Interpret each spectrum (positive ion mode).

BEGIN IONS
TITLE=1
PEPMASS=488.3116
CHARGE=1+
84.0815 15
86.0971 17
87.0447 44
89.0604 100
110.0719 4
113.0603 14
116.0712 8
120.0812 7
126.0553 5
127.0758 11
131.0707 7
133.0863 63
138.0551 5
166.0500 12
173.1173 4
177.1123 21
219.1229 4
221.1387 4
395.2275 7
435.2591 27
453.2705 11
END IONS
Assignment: Best ion formula, uncertain: C23H48NNaO6P+. This spectrum alone may not be enough to confirm it. Retention 261 s.
Annotated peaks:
84.0815: C5H10N+
86.0971: C5H12N+
87.0447: C4H7O2+
113.0603: C6H9O2+
116.0712: C5H10NO2+
120.0812: C8H10N+
126.0553: C6H8NO2+
127.0758: C7H11O2+
131.0707: C6H11O3+
138.0551: C7H8NO2+
166.0500: C8H8NO3+
173.1173: C9H17O3+

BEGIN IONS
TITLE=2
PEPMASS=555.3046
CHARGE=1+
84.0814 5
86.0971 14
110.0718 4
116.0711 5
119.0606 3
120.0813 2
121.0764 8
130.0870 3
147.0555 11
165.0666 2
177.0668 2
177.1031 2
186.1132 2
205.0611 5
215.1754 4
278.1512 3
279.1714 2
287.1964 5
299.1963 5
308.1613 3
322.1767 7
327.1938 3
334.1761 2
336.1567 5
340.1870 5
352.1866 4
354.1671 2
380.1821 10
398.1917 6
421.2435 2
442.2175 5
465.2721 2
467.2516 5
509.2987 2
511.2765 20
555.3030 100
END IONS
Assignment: Low-mass fragments fit 130.0870 C6H12NO2+, 121.0764 C7H9N2+, 120.0813 C8H10N+, 119.0606 C7H7N2+, 116.0711 C5H10NO2+, 110.0718 C5H8N3+, 86.0971 C5H12N+, 84.0814 C5H10N+. Retention 266 s.

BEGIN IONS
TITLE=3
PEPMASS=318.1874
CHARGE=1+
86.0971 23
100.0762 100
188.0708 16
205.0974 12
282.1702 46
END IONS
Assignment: Low-mass fragments fit 100.0762 C5H10NO+, 86.0971 C5H12N+. Retention 265 s.

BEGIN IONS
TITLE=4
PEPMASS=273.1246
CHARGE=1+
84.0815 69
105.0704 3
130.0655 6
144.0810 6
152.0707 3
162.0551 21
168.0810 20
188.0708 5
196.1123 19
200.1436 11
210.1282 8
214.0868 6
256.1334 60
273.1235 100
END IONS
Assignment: Ion C15H17N2O3+, likely [M+H]+ of C15H16N2O3; structure open. This scan alone may not settle the call. Retention 260 s.
Annotated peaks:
84.0815: C5H10N+ (loss of C10H7NO3)
105.0704: C8H9+ (loss of C7H8N2O3)
130.0655: C9H8N+ (loss of C6H9NO3)
144.0810: C10H10N+ (loss of C5H7NO3)
152.0707: C8H10NO2+ (loss of C7H7NO)
162.0551: C9H8NO2+ (loss of C6H9NO)
168.0810: C12H10N+ (loss of C3H7NO3)
188.0708: C11H10NO2+ (loss of C4H7NO)
196.1123: C14H14N+ (loss of CH3NO3)
214.0868: C13H12NO2+ (loss of C2H5NO)
273.1235: precursor
Possible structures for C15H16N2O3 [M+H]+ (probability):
N-(2-oxochromen-6-yl)piperidine-2-carboxamide, O=C(Nc1ccc2oc(=O)ccc2c1)C1CCCCN1, p=11%
1-amino-N-(2-oxochromen-6-yl)cyclopentane-1-carboxamide, NC1(C(=O)Nc2ccc3oc(=O)ccc3c2)CCCC1, p=3%
other, p=86%

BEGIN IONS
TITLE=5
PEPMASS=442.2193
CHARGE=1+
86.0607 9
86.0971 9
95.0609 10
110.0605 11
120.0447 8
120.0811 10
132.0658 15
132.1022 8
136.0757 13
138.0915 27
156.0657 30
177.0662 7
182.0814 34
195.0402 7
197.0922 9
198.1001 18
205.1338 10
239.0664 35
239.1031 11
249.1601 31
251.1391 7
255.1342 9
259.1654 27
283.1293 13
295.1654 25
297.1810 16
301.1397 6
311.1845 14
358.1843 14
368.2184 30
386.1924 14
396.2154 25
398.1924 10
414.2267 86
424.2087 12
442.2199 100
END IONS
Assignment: Losses from the precursor: H2O to 424.2087, CH2O2 to 396.2154, C2H2O3 to 368.2184. Low-mass fragments fit 156.0657 C7H10NO3+, 138.0915 C8H12NO+, 132.1022 C6H14NO2+, 132.0658 C5H10NO3+, 120.0811 C8H10N+, 110.0605 C6H8NO+, 95.0609 C5H7N2+, 86.0971 C5H12N+, 86.0607 C4H8NO+. Retention 269 s.

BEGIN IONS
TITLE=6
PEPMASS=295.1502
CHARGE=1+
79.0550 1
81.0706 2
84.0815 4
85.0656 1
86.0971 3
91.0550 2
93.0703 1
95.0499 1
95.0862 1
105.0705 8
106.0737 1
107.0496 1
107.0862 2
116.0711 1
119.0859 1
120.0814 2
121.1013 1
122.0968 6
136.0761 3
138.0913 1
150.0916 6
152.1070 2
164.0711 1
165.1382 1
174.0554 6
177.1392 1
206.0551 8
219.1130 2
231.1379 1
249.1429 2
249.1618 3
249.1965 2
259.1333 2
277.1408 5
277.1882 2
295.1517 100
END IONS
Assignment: Losses from the precursor: H2O to 277.1408. Low-mass fragments fit 121.1013 C9H13+, 119.0859 C9H11+, 116.0711 C5H10NO2+, 105.0705 C8H9+, 95.0862 C7H11+, 95.0499 C6H7O+, 93.0703 C7H9+, 91.0550 C7H7+, 86.0971 C5H12N+, 85.0656 C5H9O+, 84.0815 C5H10N+, 81.0706 C6H9+, 79.0550 C6H7+. Retention 264 s.

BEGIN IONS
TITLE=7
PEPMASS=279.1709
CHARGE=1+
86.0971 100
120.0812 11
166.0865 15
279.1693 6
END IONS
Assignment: Likely H-Leu-Phe-OH, CC(C)CC(N)C(=O)NC(Cc1ccccc1)C(=O)O or a close isomer (C15H22N2O3, [M+H]+). Likely class: Carboxylic acids and derivatives. Retention 271 s.
Annotated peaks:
86.0971: C5H12N+ (loss of C10H11NO3)
120.0812: C8H10N+ (loss of C7H13NO3)
166.0865: C9H12NO2+ (loss of C6H11NO)
279.1693: precursor
Possible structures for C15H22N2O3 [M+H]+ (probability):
H-Leu-Phe-OH, CC(C)CC(N)C(=O)NC(Cc1ccccc1)C(=O)O, p=26%
H-Ile-Phe, CCC(C)C(N)C(=O)NC(Cc1ccccc1)C(=O)O, p=6%
other, p=68%

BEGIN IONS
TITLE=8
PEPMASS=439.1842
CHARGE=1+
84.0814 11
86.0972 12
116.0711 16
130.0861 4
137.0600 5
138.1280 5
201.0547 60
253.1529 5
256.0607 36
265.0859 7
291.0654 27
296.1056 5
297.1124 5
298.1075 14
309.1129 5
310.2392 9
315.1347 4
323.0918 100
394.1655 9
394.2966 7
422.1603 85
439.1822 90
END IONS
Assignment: Formula candidates: C22H28N2NaO6+ (89% of fragment height). Top candidate: [M+Na]+ of C22H28N2O6. Under C22H28N2NaO6+: fragment formulas: 422.1603 C22H25NNaO6+, 323.0918 C19H15O5+, 315.1347 C17H19N2O4+, 309.1129 C19H17O4+, 298.1075 C17H16NO4+, 297.1124 C18H17O4+, 265.0859 C17H13O3+, 256.0607 C14H10NO4+, 253.1529 C11H22N2NaO3+, 201.0547 C12H9O3+, 138.1280 C9H16N+, 137.0600 C8H9O2+, 130.0861 C6H12NO2+, 116.0711 C5H10NO2+, 86.0972 C5H12N+, 84.0814 C5H10N+. Retention 268 s.

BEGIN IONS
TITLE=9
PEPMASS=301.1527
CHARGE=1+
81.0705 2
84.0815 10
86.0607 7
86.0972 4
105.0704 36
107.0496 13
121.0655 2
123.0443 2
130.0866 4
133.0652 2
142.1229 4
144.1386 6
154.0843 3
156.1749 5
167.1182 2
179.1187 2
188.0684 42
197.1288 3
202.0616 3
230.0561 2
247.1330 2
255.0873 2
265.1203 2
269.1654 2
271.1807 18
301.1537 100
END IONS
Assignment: Low-mass fragments fit 167.1182 C9H15N2O+, 144.1386 C8H18NO+, 142.1229 C8H16NO+, 130.0866 C6H12NO2+, 123.0443 C7H7O2+, 121.0655 C8H9O+, 107.0496 C7H7O+, 105.0704 C8H9+, 86.0972 C5H12N+, 86.0607 C4H8NO+, 84.0815 C5H10N+. Retention 266 s.

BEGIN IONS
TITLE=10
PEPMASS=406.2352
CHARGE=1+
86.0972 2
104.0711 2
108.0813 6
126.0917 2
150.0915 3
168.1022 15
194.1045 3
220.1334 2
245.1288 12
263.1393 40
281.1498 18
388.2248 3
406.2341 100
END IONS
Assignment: Low-mass fragments fit 150.0915 C9H12NO+, 126.0917 C7H12NO+, 108.0813 C7H10N+, 86.0972 C5H12N+. Formula candidates: C21H32N3O5+ (93% of fragment height). Retention 268 s.

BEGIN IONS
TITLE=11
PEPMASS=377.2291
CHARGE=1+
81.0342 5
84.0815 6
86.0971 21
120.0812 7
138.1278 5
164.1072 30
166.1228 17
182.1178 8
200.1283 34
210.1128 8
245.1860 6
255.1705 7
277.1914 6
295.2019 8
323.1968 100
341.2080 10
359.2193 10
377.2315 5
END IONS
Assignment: Ion C17H33N2O7+, likely [M+H]+ of C17H32N2O7; structure open. Retention 262 s.
Annotated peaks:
81.0342: C5H5O+
84.0815: C5H10N+
86.0971: C5H12N+
120.0812: C8H10N+
138.1278: C9H16N+
164.1072: C10H14NO+
166.1228: C10H16NO+
182.1178: C10H16NO2+ (loss of C7H17NO5)
200.1283: C10H18NO3+ (loss of C7H15NO4)
245.1860: C12H25N2O3+ (loss of C5H8O4)
255.1705: C13H23N2O3+ (loss of C4H10O4)
277.1914: C16H25N2O2+ (loss of CH8O5)
295.2019: C16H27N2O3+ (loss of CH6O4)
323.1968: C17H27N2O4+ (loss of 3 H2O)
341.2080: C17H29N2O5+ (loss of 2 H2O)
359.2193: C17H31N2O6+ (loss of H2O)
377.2315: precursor

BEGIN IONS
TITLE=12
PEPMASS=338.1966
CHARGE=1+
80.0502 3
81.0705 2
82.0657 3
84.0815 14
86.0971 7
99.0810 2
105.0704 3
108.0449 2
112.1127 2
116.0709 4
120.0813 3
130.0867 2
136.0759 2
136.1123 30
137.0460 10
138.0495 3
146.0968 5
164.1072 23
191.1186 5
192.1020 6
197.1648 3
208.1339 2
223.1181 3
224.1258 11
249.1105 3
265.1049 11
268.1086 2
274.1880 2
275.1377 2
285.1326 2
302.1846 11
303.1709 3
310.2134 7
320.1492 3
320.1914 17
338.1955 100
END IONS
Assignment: Low-mass fragments fit 164.1072 C10H14NO+, 146.0968 C10H12N+, 137.0460 C5H5N4O+, 136.1123 C9H14N+, 136.0759 C8H10NO+, 130.0867 C6H12NO2+, 120.0813 C8H10N+, 116.0709 C5H10NO2+, 112.1127 C7H14N+, 108.0449 C6H6NO+, 105.0704 C8H9+, 99.0810 C6H11O+, 86.0971 C5H12N+, 84.0815 C5H10N+, 82.0657 C5H8N+, 81.0705 C6H9+, 80.0502 C5H6N+. Retention 261 s.

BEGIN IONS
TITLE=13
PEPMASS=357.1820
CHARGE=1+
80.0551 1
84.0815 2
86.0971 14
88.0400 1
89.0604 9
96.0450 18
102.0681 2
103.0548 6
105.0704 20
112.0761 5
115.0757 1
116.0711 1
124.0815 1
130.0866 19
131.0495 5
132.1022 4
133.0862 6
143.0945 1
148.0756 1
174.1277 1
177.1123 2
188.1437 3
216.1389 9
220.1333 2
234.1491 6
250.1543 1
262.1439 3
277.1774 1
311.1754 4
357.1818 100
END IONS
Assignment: Formula candidates: C20H25N2O4+ (98% of fragment height). Top candidate: [M+H]+ of C20H24N2O4. Under C20H25N2O4+: peaks explained: 311.1754 C19H23N2O2+, 262.1439 C15H20NO3+, 234.1491 C14H20NO2+, 220.1333 C13H18NO2+, 216.1389 C14H18NO+, 188.1437 C13H18N+, 174.1277 C12H16N+, 148.0756 C9H10NO+, 132.1022 C6H14NO2+, 131.0495 C9H7O+, 130.0866 C6H12NO2+, 116.0711 C5H10NO2+, 115.0757 C6H11O2+, 112.0761 C6H10NO+, 105.0704 C8H9+, 103.0548 C8H7+, 96.0450 C5H6NO+, 88.0400 C3H6NO2+, 86.0971 C5H12N+, 84.0815 C5H10N+. Retention 264 s.

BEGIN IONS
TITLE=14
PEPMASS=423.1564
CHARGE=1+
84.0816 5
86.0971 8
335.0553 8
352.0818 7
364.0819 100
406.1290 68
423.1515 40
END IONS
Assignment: Formula candidates: C23H23N2O6+ (76% of fragment height); C21H25F2N2O3S+ (85% of fragment height); C15H27N4O8S+ (85% of fragment height). Under C23H23N2O6+: assigned ions: 406.1290 C23H20NO6+, 364.0819 C20H14NO6+, 352.0818 C19H14NO6+, 335.0553 C19H11O6+, 86.0971 C5H12N+, 84.0816 C5H10N+. Retention 263 s.

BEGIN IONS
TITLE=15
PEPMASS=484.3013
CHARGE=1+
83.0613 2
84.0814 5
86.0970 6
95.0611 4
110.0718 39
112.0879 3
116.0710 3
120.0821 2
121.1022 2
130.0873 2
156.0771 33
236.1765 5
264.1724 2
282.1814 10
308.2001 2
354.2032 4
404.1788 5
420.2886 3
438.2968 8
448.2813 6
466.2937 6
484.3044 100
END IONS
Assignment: Best ion formula, uncertain: C24H42N3O7+. Retention 267 s.
Annotated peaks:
83.0613: C4H7N2+
84.0814: C5H10N+
86.0970: C5H12N+
95.0611: C5H7N2+
110.0718: C5H8N3+
112.0879: C5H10N3+
116.0710: C5H10NO2+
121.1022: C9H13+
130.0873: C6H12NO2+
156.0771: C6H10N3O2+
236.1765: C13H22N3O+
282.1814: C14H24N3O3+
354.2032: C17H28N3O5+ (loss of C7H14O2)
420.2886: C23H38N3O4+ (loss of CH2O2 + H2O)
438.2968: C23H40N3O5+ (loss of CH2O2)
448.2813: C24H38N3O5+ (loss of 2 H2O)
466.2937: C24H40N3O6+ (loss of H2O)
484.3044: precursor

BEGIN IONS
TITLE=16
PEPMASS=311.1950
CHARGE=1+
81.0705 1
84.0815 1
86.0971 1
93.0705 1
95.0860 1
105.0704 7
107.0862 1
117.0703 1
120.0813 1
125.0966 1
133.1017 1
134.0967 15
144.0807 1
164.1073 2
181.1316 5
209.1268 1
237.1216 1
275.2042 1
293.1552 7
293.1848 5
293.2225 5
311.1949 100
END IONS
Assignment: Losses from the precursor: H2O to 293.1848. Low-mass fragments fit 164.1073 C10H14NO+, 134.0967 C9H12N+, 117.0703 C9H9+, 107.0862 C8H11+, 105.0704 C8H9+, 95.0860 C7H11+, 93.0705 C7H9+, 86.0971 C5H12N+, 84.0815 C5H10N+, 81.0705 C6H9+. Retention 261 s.

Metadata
Sample origin: Mus musculus
MS platform: Q Exactive
Preparation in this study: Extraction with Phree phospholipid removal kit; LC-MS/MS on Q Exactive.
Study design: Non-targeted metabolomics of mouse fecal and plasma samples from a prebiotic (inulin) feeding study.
Extract: Phree phospholipid removal kit
Material: feces
Treatment: inulin prebiotic
Data set: Plasma and Fecal Samples
